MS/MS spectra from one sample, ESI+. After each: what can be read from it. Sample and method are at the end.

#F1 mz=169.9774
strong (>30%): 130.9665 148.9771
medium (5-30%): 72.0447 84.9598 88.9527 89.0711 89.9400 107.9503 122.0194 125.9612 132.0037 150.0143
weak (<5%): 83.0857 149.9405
Likely inorganic or metal-containing ion. Retention 1.2 min.

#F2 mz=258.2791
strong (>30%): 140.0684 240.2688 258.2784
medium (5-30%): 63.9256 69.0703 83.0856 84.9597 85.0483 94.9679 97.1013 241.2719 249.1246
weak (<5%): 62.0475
C16H36NO+; most likely C16H35NO as [M+H]+. No structure assigned. A better scan would help confirm this. Retention 4.7 min.
Fragment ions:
69.0703 = C5H9+
83.0856 = C6H11+
97.1013 = C7H13+
240.2688 = C16H34N+ (H2O lost)
258.2784 = C16H36NO+ (precursor)
Chance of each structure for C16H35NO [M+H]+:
1-aminohexadecan-2-ol, CCCCCCCCCCCCCCC(O)CN (27%)
other (73%)

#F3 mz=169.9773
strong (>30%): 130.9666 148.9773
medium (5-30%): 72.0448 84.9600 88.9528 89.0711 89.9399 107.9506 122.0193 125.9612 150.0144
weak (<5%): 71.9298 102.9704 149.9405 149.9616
Likely inorganic or metal-containing ion. Retention 0.6 min.

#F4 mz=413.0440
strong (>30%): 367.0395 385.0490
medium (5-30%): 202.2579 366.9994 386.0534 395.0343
Mass differences fit CO to 385.0490, CH2O2 to 367.0395. Formula candidates: C19H13N2O7S+ (score 0.37, explains 70%). Retention 3.6 min.

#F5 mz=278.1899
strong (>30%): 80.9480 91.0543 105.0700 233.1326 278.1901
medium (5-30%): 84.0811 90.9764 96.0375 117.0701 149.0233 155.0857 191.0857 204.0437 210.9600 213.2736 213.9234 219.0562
Ion formula C20H24N+; adduct and structure open. Likely class: Dibenzocycloheptenes. Retention 4.3 min.
Fragment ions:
84.0811 = C5H10N+
91.0543 = C7H7+
105.0700 = C8H9+
117.0701 = C9H9+
155.0857 = C12H11+
191.0857 = C15H11+ (C5H13N lost)
233.1326 = C18H17+ (C2H7N lost)
278.1901 = C20H24N+ (precursor)

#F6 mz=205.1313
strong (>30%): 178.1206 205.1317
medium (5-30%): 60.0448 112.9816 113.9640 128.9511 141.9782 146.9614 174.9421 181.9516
Ion formula probably C10H18N2NaO+. A better scan would help confirm this. Retention 3.3 min.
Fragment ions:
60.0448 = C2H6NO+
178.1206 = C9H17NNaO+ (HCN lost)
205.1317 = C10H18N2NaO+ (precursor)

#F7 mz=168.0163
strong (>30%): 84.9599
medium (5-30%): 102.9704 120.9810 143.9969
Likely inorganic or metal-containing ion. Retention 2.3 min.

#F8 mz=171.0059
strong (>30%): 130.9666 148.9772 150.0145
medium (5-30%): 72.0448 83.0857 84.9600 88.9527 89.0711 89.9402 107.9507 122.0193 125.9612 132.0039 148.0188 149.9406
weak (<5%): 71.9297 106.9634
Likely inorganic or metal-containing ion. Retention 2.3 min.

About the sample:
Sample: blank or medium control
